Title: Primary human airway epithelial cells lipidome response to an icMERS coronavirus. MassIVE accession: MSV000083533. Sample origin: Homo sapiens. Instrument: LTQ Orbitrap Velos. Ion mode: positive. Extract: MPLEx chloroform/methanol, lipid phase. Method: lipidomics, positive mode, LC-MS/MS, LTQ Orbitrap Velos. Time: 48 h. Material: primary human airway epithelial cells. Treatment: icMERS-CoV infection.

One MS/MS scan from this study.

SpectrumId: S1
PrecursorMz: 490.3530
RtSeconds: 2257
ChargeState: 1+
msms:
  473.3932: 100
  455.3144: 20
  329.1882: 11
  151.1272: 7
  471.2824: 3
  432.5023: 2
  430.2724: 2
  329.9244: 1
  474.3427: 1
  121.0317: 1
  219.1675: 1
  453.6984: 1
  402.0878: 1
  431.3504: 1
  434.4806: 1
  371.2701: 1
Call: Ion formula probably C29H48NO5+. This scan alone may not settle the call. Some main peaks are unassigned, so the spectrum may be mixed.
